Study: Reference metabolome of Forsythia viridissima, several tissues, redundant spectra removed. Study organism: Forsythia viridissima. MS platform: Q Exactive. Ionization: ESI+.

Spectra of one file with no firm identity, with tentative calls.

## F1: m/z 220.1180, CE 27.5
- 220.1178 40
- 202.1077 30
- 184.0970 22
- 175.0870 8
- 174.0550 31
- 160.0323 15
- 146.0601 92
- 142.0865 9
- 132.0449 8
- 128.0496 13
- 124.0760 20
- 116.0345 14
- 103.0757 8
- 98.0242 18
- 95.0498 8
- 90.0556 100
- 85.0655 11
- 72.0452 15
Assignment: [M+H]+ of C9H17NO5; probably pantothenic acid, CC(C)(CO)C(O)C(=O)NCCC(=O)O or a near isomer. Estimated probability 0.73.
Fragment ions: 72.0452 C3H6NO+ (C6H12O4 lost); 85.0655 C5H9O+ (C4H9NO4 lost); 90.0556 C3H8NO2+ (C6H10O3 lost); 95.0498 C6H7O+ (C3H11NO4 lost); 98.0242 C4H4NO2+ (C5H14O3 lost); 103.0757 C5H11O2+ (C4H7NO3 lost); 116.0345 C4H6NO3+ (C5H12O2 lost); 124.0760 C7H10NO+ (C2H8O4 lost); 132.0449 C8H6NO+ (CH12O4 lost); 142.0865 C7H12NO2+ (C2H6O3 lost); 184.0970 C9H14NO3+ (2 H2O lost); 202.1077 C9H16NO4+ (H2O lost); 220.1178 precursor
Ranked candidates for C9H17NO5 [M+H]+: pantothenic acid, CC(C)(CO)C(O)C(=O)NCCC(=O)O 0.46; 3-[(2,4-dihydroxy-4-methylpentanoyl)amino]propanoic acid, CC(C)(O)CC(O)C(=O)NCCC(=O)O 0.04; CC(C)(CO)C(O)C(=O)OCCC(N)=O 0.03; not listed 0.47

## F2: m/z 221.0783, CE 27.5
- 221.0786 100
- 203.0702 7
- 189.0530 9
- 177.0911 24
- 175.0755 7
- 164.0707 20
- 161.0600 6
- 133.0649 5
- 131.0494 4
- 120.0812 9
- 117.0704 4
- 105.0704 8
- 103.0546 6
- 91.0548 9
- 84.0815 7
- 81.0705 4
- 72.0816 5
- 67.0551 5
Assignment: Neutral losses: CH4O to 189.0530. Low-mass fragments fit 105.0704 C8H9+, 91.0548 C7H7+, 81.0705 C6H9+. Possible markers: 91.0548 (benzyl or tropylium). Formula: undetermined. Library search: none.

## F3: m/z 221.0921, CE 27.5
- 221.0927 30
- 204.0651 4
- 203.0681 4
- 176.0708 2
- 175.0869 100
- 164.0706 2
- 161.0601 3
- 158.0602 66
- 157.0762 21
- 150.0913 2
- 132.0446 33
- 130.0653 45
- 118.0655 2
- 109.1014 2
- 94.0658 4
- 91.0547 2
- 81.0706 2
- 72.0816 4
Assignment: [M+H]+ of C11H12N2O3; best candidate, uncertain: Oxindolylalanine, NC(CC1C(=O)Nc2ccccc21)C(=O)O. Estimated probability 0.63.
Fragment ions: 130.0653 C9H8N+ (C2H5NO3 lost); 132.0446 C8H6NO+ (C3H7NO2 lost); 157.0762 C10H9N2+ (CH2O2 + H2O lost); 158.0602 C10H8NO+ (CH5NO2 lost); 175.0869 C10H11N2O+ (CH2O2 lost); 204.0651 C11H10NO3+ (NH3 lost); 221.0927 precursor
Ranked candidates for C11H12N2O3 [M+H]+: Oxindolylalanine, NC(CC1C(=O)Nc2ccccc21)C(=O)O 0.63; O=C(O)C1CC2c3ccccc3NOC2N1 0.04; 2-(3-amino-2-oxo-3,4-dihydro-1H-quinolin-4-yl)acetic acid, NC1C(=O)Nc2ccccc2C1CC(=O)O 0.04; O=C(O)C1CC2(O)c3ccccc3NC2N1 0.03; not listed 0.26

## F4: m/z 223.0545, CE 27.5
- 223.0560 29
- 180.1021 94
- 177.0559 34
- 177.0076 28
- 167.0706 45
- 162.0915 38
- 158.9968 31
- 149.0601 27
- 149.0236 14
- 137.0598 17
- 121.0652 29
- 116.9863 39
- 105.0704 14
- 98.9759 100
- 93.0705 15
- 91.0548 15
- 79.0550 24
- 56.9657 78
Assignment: Low-mass fragments fit 121.0652 C8H9O+, 105.0704 C8H9+, 93.0705 C7H9+, 91.0548 C7H7+. Possible markers: 91.0548 (benzyl or tropylium). Formula: undetermined. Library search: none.

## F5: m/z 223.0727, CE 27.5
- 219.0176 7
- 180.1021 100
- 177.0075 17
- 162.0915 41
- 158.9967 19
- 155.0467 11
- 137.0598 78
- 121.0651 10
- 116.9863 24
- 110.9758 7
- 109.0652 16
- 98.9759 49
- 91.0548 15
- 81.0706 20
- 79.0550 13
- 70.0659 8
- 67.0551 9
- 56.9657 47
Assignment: Low-mass fragments fit 121.0651 C8H9O+, 109.0652 C7H9O+, 91.0548 C7H7+, 81.0706 C6H9+. Formula: undetermined. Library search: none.

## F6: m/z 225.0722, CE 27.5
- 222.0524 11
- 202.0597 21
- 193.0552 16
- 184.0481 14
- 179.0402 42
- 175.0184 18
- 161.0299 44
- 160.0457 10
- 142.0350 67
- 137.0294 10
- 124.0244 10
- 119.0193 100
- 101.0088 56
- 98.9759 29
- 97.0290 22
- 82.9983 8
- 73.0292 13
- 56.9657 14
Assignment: Low-mass fragments fit 97.0290 C5H5O2+. Formula: undetermined. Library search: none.

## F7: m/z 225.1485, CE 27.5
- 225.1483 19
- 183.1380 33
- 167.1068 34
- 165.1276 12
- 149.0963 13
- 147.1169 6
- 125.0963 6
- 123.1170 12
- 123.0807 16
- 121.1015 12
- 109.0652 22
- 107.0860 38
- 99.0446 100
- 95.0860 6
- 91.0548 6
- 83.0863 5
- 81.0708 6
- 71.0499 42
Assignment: Ion C13H21O3+, likely [M+H]+ of C13H20O3; structure open. Estimated probability 0.84.
Fragment ions: 71.0499 C4H7O+ (C9H14O2 lost); 81.0708 C6H9+ (C7H12O3 lost); 83.0863 C6H11+ (C7H10O3 lost); 91.0548 C7H7+ (C6H14O3 lost); 95.0860 C7H11+ (C6H10O3 lost); 99.0446 C5H7O2+ (C8H14O lost); 107.0860 C8H11+ (C5H10O3 lost); 109.0652 C7H9O+ (C6H12O2 lost); 121.1015 C9H13+ (C4H8O3 lost); 123.0807 C8H11O+ (C5H10O2 lost); 123.1170 C9H15+ (C4H6O3 lost); 125.0963 C8H13O+ (C5H8O2 lost); 147.1169 C11H15+ (C2H6O3 lost); 149.0963 C10H13O+ (C3H8O2 lost); 165.1276 C11H17O+ (C2H4O2 lost); 167.1068 C10H15O2+ (C3H6O lost); 183.1380 C11H19O2+ (C2H2O lost); 225.1483 precursor

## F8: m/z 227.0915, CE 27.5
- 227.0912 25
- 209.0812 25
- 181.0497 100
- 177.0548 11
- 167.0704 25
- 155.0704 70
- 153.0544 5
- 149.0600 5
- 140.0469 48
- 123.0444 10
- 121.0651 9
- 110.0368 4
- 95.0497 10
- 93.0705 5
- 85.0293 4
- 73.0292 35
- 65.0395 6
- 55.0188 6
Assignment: [M+H]+ of C11H14O5; best candidate, uncertain: COc1cc(C(=O)CCO)cc(OC)c1O. Estimated probability 0.67.
Fragment ions: 55.0188 C3H3O+ (C8H12O4 lost); 65.0395 C5H5+ (C6H10O5 lost); 73.0292 C3H5O2+ (C8H10O3 lost); 85.0293 C4H5O2+ (C7H10O3 lost); 93.0705 C7H9+ (C4H6O5 lost); 95.0497 C6H7O+ (C5H8O4 lost); 121.0651 C8H9O+ (C3H6O4 lost); 123.0444 C7H7O2+ (C4H8O3 lost); 140.0469 C7H8O3+•; 149.0600 C9H9O2+ (C2H6O3 lost); 153.0544 C8H9O3+ (C3H6O2 lost); 155.0704 C8H11O3+ (C3H4O2 lost); 167.0704 C9H11O3+ (C2H4O2 lost); 177.0548 C10H9O3+ (CH6O2 lost); 181.0497 C9H9O4+ (C2H6O lost); 209.0812 C11H13O4+ (H2O lost); 227.0912 precursor
Ranked candidates for C11H14O5 [M+H]+: COc1cc(C(=O)CCO)cc(OC)c1O 0.67; not listed 0.33

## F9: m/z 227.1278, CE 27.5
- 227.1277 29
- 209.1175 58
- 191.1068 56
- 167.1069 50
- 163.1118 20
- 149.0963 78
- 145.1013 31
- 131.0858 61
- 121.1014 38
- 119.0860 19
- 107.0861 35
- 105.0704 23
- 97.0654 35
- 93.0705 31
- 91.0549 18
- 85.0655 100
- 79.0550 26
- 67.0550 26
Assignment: [M+H]+ of C12H18O4, probably 12-hydroxyjasmonic acid, O=C(O)CC1CCC(=O)C1CC=CCCO. Estimated probability 0.87.
Fragment ions: 67.0550 C5H7+ (C7H12O4 lost); 79.0550 C6H7+ (C6H12O4 lost); 85.0655 C5H9O+ (piece *CC=CCCO); 91.0549 C7H7+ (C5H12O4 lost); 93.0705 C7H9+ (C5H10O4 lost); 97.0654 C6H9O+ (C6H10O3 lost); 105.0704 C8H9+ (C4H10O4 lost); 107.0861 C8H11+ (C4H8O4 lost); 119.0860 C9H11+ (C3H8O4 lost); 121.1014 C9H13+ (C3H6O4 lost); 131.0858 C10H11+ (C2H8O4 lost); 145.1013 C11H13+ (CH6O4 lost); 149.0963 C10H13O+ (C2H6O3 lost); 163.1118 C11H15O+ (CH2O2 + H2O lost); 167.1069 C10H15O2+ (piece *C1CCC(=O)C1CC=CCCO); 191.1068 C12H15O2+ (2 H2O lost); 209.1175 C12H17O3+ (H2O lost); 227.1277 precursor
Ranked candidates for C12H18O4 [M+H]+: 12-hydroxyjasmonic acid, O=C(O)CC1CCC(=O)C1CC=CCCO 0.87; 5-[2-(5-acetyloxolan-2-yl)ethyl]oxolan-2-one, CC(=O)C1CCC(CCC2CCC(=O)O2)O1 0.03; not listed 0.10

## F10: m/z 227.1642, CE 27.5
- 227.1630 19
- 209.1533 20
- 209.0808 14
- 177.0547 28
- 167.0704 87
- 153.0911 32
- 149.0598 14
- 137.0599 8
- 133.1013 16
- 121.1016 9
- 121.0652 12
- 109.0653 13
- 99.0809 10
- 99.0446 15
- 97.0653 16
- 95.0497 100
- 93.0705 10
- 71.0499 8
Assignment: Ion C13H23O3+, likely [M+H]+ of C13H22O3; structure open. Estimated probability 0.88.
Fragment ions: 71.0499 C4H7O+ (C9H16O2 lost); 93.0705 C7H9+ (C6H14O3 lost); 95.0497 C6H7O+ (C7H16O2 lost); 97.0653 C6H9O+ (C7H14O2 lost); 99.0446 C5H7O2+ (C8H16O lost); 99.0809 C6H11O+ (C7H12O2 lost); 109.0653 C7H9O+ (C6H14O2 lost); 121.0652 C8H9O+ (C5H14O2 lost); 121.1016 C9H13+ (C4H10O3 lost); 133.1013 C10H13+ (C3H10O3 lost); 153.0911 C9H13O2+ (C4H10O lost); 209.1533 C13H21O2+ (H2O lost); 227.1630 precursor

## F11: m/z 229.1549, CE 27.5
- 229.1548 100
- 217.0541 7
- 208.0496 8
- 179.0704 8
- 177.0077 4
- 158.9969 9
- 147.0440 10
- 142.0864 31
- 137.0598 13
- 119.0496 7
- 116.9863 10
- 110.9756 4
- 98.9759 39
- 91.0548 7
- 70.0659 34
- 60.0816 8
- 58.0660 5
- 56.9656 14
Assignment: Best ion formula, uncertain: C11H21N2O3+. This spectrum alone may not be enough to confirm it.

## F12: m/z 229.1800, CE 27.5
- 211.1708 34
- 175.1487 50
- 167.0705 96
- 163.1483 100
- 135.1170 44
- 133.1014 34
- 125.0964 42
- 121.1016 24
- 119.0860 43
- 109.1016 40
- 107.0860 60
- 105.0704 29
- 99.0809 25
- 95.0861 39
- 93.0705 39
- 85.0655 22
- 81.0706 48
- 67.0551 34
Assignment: Ion C13H25O3+, likely [M+H]+ of C13H24O3; structure open. Estimated probability 0.89.
Fragment ions: 67.0551 C5H7+ (C8H18O3 lost); 81.0706 C6H9+ (C7H16O3 lost); 85.0655 C5H9O+ (C8H16O2 lost); 93.0705 C7H9+ (C6H16O3 lost); 95.0861 C7H11+ (C6H14O3 lost); 99.0809 C6H11O+ (C7H14O2 lost); 105.0704 C8H9+ (C5H16O3 lost); 107.0860 C8H11+ (C5H14O3 lost); 109.1016 C8H13+ (C5H12O3 lost); 119.0860 C9H11+ (C4H14O3 lost); 121.1016 C9H13+ (C4H12O3 lost); 125.0964 C8H13O+ (C5H12O2 lost); 133.1014 C10H13+ (C3H12O3 lost); 135.1170 C10H15+ (C3H10O3 lost); 163.1483 C12H19+ (CH6O3 lost); 175.1487 C13H19+ (3 H2O lost)

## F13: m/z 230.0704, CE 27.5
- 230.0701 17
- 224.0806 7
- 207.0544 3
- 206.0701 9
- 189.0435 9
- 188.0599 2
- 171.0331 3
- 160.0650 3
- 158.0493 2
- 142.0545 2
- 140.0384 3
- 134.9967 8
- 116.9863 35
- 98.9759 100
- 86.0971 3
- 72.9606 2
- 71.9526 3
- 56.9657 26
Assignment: Probably not a sample metabolite as such: calcium adduct ion, CaC8H16NO4+. Estimated probability 0.90.

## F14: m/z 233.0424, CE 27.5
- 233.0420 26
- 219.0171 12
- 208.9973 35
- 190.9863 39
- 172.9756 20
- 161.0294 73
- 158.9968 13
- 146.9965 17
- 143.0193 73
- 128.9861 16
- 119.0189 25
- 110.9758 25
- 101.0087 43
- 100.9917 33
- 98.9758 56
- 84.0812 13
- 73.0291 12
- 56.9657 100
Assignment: Probably not a sample metabolite as such: calcium adduct ion, CaC4H14N2O5Na+. Estimated probability 0.57.

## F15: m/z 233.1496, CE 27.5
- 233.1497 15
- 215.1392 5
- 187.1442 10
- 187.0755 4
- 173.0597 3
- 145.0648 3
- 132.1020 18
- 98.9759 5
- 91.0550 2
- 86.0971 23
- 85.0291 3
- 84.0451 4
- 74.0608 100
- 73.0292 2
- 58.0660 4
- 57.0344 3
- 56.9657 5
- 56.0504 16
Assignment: Ion C10H21N2O4+, likely [M+H]+ of C10H20N2O4; structure open. Class: Carboxylic acids and derivatives. Estimated probability 0.96.
Fragment ions: 56.0504 C3H6N+ (C7H15NO4 lost); 74.0608 C3H8NO+ (C7H13NO3 lost); 86.0971 C5H12N+ (C5H9NO4 lost); 132.1020 C6H14NO2+ (C4H7NO2 lost); 187.1442 C9H19N2O2+ (CH2O2 lost); 215.1392 C10H19N2O3+ (H2O lost); 233.1497 precursor
Ranked candidates for C10H20N2O4 [M+H]+: Threonylleucine, CC(C)CC(NC(=O)C(N)C(C)O)C(=O)O 0.30; Thr-Ile, CCC(C)C(NC(=O)C(N)C(C)O)C(=O)O 0.10; not listed 0.60

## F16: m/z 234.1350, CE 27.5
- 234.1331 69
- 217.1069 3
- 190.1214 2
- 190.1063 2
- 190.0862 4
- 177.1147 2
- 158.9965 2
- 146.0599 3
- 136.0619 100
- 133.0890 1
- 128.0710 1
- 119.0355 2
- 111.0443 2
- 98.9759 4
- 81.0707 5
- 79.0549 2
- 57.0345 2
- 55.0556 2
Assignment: Formula candidates: C11H16N5O+ 0.85. Top candidate: [M+H]+ of C11H15N5O. Assuming C11H16N5O+: fragments: 136.0619 C5H6N5+, 81.0707 C6H9+. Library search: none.

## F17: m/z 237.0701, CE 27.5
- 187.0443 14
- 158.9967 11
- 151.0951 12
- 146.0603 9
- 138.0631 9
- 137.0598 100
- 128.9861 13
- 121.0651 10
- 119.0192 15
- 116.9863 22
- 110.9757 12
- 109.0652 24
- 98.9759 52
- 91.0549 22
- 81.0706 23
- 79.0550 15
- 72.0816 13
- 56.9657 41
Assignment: Low-mass fragments fit 121.0651 C8H9O+, 109.0652 C7H9O+, 91.0549 C7H7+. Possible markers: 91.0549 (benzyl or tropylium). Formula: undetermined. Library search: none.

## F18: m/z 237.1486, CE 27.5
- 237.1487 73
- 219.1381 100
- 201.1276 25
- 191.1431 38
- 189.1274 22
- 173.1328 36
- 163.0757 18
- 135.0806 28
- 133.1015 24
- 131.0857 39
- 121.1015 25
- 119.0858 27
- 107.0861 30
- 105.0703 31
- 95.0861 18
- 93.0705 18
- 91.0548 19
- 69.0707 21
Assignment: Best ion formula, uncertain: C14H21O3+. This spectrum alone may not be enough to confirm it. Estimated probability 0.64.
Fragment ions: 69.0707 C5H9+ (C9H12O3 lost); 91.0548 C7H7+ (C7H14O3 lost); 93.0705 C7H9+ (C7H12O3 lost); 95.0861 C7H11+ (C7H10O3 lost); 105.0703 C8H9+ (C6H12O3 lost); 107.0861 C8H11+ (C6H10O3 lost); 119.0858 C9H11+ (C5H10O3 lost); 121.1015 C9H13+ (C5H8O3 lost); 131.0857 C10H11+ (C4H10O3 lost); 133.1015 C10H13+ (C4H8O3 lost); 135.0806 C9H11O+ (C5H10O2 lost); 163.0757 C10H11O2+ (C4H10O lost); 173.1328 C13H17+ (CH2O2 + H2O lost); 189.1274 C13H17O+ (CH4O2 lost); 191.1431 C13H19O+ (CH2O2 lost); 201.1276 C14H17O+ (2 H2O lost); 219.1381 C14H19O2+ (H2O lost); 237.1487 precursor

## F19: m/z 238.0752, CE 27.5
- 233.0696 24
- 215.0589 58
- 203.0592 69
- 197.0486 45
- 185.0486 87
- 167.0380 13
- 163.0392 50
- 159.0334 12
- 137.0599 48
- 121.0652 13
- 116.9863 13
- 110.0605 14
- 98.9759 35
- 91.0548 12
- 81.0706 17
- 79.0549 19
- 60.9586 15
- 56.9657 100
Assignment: Low-mass fragments fit 121.0652 C8H9O+, 110.0605 C6H8NO+, 91.0548 C7H7+, 79.0549 C6H7+. Formula: undetermined. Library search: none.

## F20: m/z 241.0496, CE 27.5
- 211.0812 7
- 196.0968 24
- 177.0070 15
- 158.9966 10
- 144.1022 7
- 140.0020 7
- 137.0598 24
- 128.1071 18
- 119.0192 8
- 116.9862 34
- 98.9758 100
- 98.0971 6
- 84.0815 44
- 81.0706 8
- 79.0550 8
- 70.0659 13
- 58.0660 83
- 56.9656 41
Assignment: Probably not a sample metabolite as such: calcium adduct ion, CaC8H13N2O4+. Estimated probability 0.53.

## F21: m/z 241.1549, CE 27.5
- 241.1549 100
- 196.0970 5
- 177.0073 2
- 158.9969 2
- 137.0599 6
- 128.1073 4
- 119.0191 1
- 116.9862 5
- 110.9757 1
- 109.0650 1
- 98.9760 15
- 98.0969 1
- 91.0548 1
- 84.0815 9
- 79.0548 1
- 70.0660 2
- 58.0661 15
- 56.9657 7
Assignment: Best ion formula, uncertain: C12H21N2O3+. This spectrum alone may not be enough to confirm it. Estimated probability 0.77.
Fragment ions: 58.0661 C3H8N+ (C9H13NO3 lost); 70.0660 C4H8N+ (C8H13NO3 lost); 79.0548 C6H7+ (C6H14N2O3 lost); 84.0815 C5H10N+ (C7H11NO3 lost); 91.0548 C7H7+ (C5H14N2O3 lost); 98.0969 C6H12N+ (C6H9NO3 lost); 109.0650 C7H9O+ (C5H12N2O2 lost); 128.1073 C7H14NO+ (C5H7NO2 lost); 137.0599 C8H9O2+ (C4H12N2O lost); 196.0970 C10H14NO3+ (C2H7N lost); 241.1549 precursor

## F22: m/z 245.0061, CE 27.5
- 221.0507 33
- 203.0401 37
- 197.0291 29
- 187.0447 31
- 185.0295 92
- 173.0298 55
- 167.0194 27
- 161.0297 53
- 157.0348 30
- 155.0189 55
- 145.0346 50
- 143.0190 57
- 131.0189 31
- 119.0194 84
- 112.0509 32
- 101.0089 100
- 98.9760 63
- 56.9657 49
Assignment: Low-mass fragments fit 112.0509 C4H6N3O+. Formula: undetermined. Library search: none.

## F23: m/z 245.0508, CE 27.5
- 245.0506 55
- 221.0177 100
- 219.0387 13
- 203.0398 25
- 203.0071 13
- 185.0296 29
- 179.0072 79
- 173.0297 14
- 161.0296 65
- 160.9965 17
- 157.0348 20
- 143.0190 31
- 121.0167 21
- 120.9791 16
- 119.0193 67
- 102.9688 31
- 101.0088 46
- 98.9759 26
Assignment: Neutral losses: C2H2O to 203.0398, C2H4O2 to 185.0296. Formula: undetermined. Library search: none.

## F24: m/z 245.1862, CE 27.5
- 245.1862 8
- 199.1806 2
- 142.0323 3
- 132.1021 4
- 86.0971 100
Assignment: Tentatively Leucylleucine, CC(C)CC(N)C(=O)NC(CC(C)C)C(=O)O or a related isomer (C12H24N2O3, [M+H]+). Estimated probability 0.53.
Fragment ions: 86.0971 C5H12N+ (C7H13NO3 lost); 245.1862 precursor
Ranked candidates for C12H24N2O3 [M+H]+: Leucylleucine, CC(C)CC(N)C(=O)NC(CC(C)C)C(=O)O 0.53; H-Leu-Ile-OH, CCC(C)C(NC(=O)C(N)CC(C)C)C(=O)O 0.07; H-Ile-Leu-OH, CCC(C)C(N)C(=O)NC(CC(C)C)C(=O)O 0.04; not listed 0.36

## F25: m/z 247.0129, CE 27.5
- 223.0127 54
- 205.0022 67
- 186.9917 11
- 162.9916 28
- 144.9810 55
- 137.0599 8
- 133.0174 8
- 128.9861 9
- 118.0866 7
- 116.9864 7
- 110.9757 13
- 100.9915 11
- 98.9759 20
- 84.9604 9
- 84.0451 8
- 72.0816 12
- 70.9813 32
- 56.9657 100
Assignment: Probably not a sample metabolite as such: calcium adduct ion, CaC7H11O7+. Estimated probability 0.93.
